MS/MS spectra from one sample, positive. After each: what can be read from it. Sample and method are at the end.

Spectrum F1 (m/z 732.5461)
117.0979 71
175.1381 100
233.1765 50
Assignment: Composition C36H78NO13+; not identified further. A better scan would help confirm this. Much of the strong signal is not assigned to this ion. Observed at 322 s.

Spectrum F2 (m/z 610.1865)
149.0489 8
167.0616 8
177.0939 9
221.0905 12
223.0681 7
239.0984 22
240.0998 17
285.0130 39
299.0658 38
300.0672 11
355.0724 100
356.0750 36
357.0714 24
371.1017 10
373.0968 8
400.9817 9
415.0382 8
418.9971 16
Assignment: Likely siloxane background ion. Confidence 0.95. Observed at 472 s.

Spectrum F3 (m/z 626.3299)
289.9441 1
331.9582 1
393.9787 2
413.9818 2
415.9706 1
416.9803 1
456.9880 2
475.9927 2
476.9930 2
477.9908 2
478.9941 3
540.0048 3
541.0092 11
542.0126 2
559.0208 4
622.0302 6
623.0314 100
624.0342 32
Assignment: Best ion formula, uncertain: C31H44N7O7+. Much of the strong signal is not assigned to this ion. Observed at 260 s.

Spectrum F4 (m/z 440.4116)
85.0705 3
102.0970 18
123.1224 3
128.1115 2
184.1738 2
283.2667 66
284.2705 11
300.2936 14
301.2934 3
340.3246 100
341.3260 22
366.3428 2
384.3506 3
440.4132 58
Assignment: Composition C27H54NO3+; not identified further. A better scan would help confirm this. Much of the strong signal is not assigned to this ion. Observed at 354 s.

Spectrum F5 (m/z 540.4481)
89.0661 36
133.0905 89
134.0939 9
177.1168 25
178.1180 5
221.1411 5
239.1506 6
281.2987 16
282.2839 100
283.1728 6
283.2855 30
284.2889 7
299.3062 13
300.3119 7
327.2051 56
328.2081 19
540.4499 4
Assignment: Best ion formula, uncertain: C28H62NO8+. Much of the strong signal is not assigned to this ion. Observed at 411 s.

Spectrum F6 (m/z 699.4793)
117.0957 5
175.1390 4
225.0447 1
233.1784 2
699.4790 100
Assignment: Likely siloxane background ion. A better scan would help confirm this. Confidence 0.71. Observed at 443 s.

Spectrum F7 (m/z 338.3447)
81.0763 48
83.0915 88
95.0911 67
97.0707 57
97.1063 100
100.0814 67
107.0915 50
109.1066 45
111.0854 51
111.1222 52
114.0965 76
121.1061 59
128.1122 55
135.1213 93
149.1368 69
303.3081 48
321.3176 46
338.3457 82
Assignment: Precursor loses NH3 to 321.3176, H2O + NH3 to 303.3081. Observed at 484 s.

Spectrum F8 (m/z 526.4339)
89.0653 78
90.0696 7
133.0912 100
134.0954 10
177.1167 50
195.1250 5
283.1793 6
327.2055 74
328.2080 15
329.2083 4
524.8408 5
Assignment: Best ion formula, uncertain: C27H60NO8+. The call may need more than this one scan. Much of the strong signal is not assigned to this ion. Observed at 395 s.

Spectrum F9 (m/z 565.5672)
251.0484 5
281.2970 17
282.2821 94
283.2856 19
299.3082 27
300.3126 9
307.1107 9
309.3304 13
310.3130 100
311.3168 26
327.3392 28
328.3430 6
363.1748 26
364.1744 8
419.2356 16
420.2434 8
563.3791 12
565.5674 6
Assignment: Likely N-[2-(hexadecanoylamino)ethyl]octadecanamide, CCCCCCCCCCCCCCCCCC(=O)NCCNC(=O)CCCCCCCCCCCCCCC or a close isomer (C36H72N2O2, [M+H]+). Observed at 497 s.

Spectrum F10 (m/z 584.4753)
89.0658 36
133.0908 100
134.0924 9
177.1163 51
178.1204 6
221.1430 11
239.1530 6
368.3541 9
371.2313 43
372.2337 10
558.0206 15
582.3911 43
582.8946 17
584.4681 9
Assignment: Best ion formula, uncertain: C30H66NO9+. A better scan would help confirm this. Much of the strong signal is not assigned to this ion. Observed at 410 s.

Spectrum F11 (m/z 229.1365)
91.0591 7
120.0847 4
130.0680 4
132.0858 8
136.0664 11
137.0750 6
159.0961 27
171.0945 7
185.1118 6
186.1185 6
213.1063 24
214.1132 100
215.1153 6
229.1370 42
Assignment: Ranked ion formulas (unconfirmed): C11H21N2OS+ (83% of fragment height). Observed at 261 s.

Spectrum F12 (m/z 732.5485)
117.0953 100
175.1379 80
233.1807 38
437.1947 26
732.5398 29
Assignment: Composition C36H78NO13+; not identified further. A better scan would help confirm this. Much of the strong signal is not assigned to this ion. Observed at 321 s.

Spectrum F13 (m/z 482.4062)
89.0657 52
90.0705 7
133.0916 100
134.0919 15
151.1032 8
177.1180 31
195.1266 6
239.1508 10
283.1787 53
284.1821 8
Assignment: Composition C25H56NO7+; not identified further. A better scan would help confirm this. Much of the strong signal is not assigned to this ion. Observed at 396 s.

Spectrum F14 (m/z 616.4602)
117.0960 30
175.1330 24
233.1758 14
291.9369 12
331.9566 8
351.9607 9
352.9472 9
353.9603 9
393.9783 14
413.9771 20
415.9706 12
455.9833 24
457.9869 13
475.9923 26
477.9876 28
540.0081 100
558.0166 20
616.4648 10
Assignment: Best ion formula, uncertain: C30H66NO11+. A better scan would help confirm this. Much of the strong signal is not assigned to this ion. Observed at 294 s.

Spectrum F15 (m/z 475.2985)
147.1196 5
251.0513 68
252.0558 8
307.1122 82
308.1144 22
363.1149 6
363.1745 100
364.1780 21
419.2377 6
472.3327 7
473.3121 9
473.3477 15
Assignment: Likely formula C28H43O4P ([M+H]+, ion C28H44O4P+). Observed at 462 s.

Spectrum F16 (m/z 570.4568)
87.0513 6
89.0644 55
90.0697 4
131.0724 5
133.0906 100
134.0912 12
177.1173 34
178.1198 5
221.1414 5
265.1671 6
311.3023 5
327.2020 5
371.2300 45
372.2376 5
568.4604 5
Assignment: Best ion formula, uncertain: C29H64NO9+. A better scan would help confirm this. Much of the strong signal is not assigned to this ion. Observed at 393 s.

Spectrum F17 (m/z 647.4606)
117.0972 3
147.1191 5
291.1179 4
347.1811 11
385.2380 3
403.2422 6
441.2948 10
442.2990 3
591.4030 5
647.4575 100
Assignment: Tentatively Irgafos 168, CC(C)(C)c1ccc(OP(Oc2ccc(C(C)(C)C)cc2C(C)(C)C)Oc2ccc(C(C)(C)C)cc2C(C)(C)C)c(C(C)(C)C)c1 (C42H63O3P, [M+H]+). Likely class: Benzene and substituted derivatives. Confidence 0.58. Observed at 407 s.
Peaks:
- 647.4575: precursor
- 403.2422: C24H36O3P+
- 347.1811: C27H23+
- 291.1179: C23H15+
Structure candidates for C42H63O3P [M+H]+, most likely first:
- 0.58 Irgafos 168, CC(C)(C)c1ccc(OP(Oc2ccc(C(C)(C)C)cc2C(C)(C)C)Oc2ccc(C(C)(C)C)cc2C(C)(C)C)c(C(C)(C)C)c1
- 0.04 tris(3,5-ditert-butylphenyl) phosphite, CC(C)(C)c1cc(OP(Oc2cc(C(C)(C)C)cc(C(C)(C)C)c2)Oc2cc(C(C)(C)C)cc(C(C)(C)C)c2)cc(C(C)(C)C)c1
- 0.38 other

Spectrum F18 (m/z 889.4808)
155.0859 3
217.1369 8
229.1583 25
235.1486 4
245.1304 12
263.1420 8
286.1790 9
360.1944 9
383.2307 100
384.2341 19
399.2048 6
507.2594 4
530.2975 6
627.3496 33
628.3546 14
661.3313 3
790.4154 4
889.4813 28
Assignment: Tentatively CCC(C)C(NC(=O)C1CCCN1C(=O)CNC(=O)C1CCCN1C(=O)C(Cc1ccccc1)NC(=O)C1CCCN1C(=O)C(Cc1ccc(O)cc1)NC(=O)C(N)C(C)C)C(=O)O or a related isomer (C46H64N8O10, [M+H]+). Likely class: Carboxylic acids and derivatives. Confidence 0.51. Observed at 230 s.
Peaks:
- 889.4813: precursor
- 790.4154: C41H56N7O9+ (C5H9NO lost)
- 229.1583: C16H21O+
Structure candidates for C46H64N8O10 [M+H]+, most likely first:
- 0.38 CCC(C)C(NC(=O)C1CCCN1C(=O)CNC(=O)C1CCCN1C(=O)C(Cc1ccccc1)NC(=O)C1CCCN1C(=O)C(Cc1ccc(O)cc1)NC(=O)C(N)C(C)C)C(=O)O
- 0.62 other

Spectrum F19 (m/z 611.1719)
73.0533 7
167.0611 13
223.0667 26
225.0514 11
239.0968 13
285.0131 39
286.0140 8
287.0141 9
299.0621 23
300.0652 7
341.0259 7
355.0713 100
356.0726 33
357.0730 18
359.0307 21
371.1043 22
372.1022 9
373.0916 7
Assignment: Likely siloxane background ion. Confidence 0.95. Observed at 460 s.

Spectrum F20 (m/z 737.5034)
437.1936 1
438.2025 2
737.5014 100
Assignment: Composition C36H74NaO13+; not identified further. Another ion of the same compound would help confirm this. Observed at 320 s.

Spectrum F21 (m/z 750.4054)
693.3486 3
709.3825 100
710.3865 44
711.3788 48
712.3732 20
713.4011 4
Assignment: Ranked ion formulas (unconfirmed): C32H65NO16P+ (100% of fragment height). Observed at 448 s.

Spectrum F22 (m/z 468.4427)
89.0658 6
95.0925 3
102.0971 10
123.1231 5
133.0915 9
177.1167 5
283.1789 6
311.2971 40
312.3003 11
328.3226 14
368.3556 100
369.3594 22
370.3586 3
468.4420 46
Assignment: Tentatively CCCCCCCCCCCCCCCCCC(=O)OCCN1C(C)(C)CC(O)CC1(C)C or a related isomer (C29H57NO3, [M+H]+). Likely class: Fatty Acyls. Confidence 0.62. Observed at 380 s.
Peaks:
- 468.4420: precursor
- 368.3556: C23H46NO2+ (C6H12O lost)
- 328.3226: C20H42NO2+ (C9H16O lost)
- 311.2971: C20H39O2+ (C9H19NO lost)
Structure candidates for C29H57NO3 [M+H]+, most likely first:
- 0.62 CCCCCCCCCCCCCCCCCC(=O)OCCN1C(C)(C)CC(O)CC1(C)C
- 0.38 other

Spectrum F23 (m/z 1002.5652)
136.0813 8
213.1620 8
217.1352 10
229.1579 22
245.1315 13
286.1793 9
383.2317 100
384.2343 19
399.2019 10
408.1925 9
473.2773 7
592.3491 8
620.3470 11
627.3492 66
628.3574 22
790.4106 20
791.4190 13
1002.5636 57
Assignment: Likely formula C52H75N9O11 ([M+H]+, ion C52H76N9O11+). Confidence 0.88. Observed at 236 s.
Peaks:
- 1002.5636: precursor
- 229.1579: C16H21O+
- 217.1352: C13H17N2O+

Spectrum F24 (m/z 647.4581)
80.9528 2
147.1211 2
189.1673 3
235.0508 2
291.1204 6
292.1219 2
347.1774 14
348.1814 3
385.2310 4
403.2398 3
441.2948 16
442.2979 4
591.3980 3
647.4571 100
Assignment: Tentatively Irgafos 168, CC(C)(C)c1ccc(OP(Oc2ccc(C(C)(C)C)cc2C(C)(C)C)Oc2ccc(C(C)(C)C)cc2C(C)(C)C)c(C(C)(C)C)c1 (C42H63O3P, [M+H]+). Likely class: Benzene and substituted derivatives. Confidence 0.60. Observed at 468 s.
Peaks:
- 647.4571: precursor
- 591.3980: C38H56O3P+ (C4H8 lost)
- 403.2398: C24H36O3P+
- 235.0508: C12H12O3P+
Structure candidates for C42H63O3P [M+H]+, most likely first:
- 0.60 Irgafos 168, CC(C)(C)c1ccc(OP(Oc2ccc(C(C)(C)C)cc2C(C)(C)C)Oc2ccc(C(C)(C)C)cc2C(C)(C)C)c(C(C)(C)C)c1
- 0.04 tris(3,5-ditert-butylphenyl) phosphite, CC(C)(C)c1cc(OP(Oc2cc(C(C)(C)C)cc(C(C)(C)C)c2)Oc2cc(C(C)(C)C)cc(C(C)(C)C)c2)cc(C(C)(C)C)c1
- 0.36 other

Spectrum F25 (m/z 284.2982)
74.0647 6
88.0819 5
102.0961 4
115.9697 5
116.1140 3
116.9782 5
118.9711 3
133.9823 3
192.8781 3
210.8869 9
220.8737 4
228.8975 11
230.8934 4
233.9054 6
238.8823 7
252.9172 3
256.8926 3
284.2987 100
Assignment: Likely inorganic or metal-containing ion. A better scan would help confirm this. Confidence 0.77. Observed at 446 s.

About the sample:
Organism or sample type: Staphylococcus aureus
Instrument: maXis
Preparation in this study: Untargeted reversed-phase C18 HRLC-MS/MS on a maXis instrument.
Run details: medium: CA-MHB; method: RP-C18 untargeted HRLC-MS/MS, maXis
Data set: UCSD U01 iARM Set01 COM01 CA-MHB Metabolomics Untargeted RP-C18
Keywords: UCSD U01
Repository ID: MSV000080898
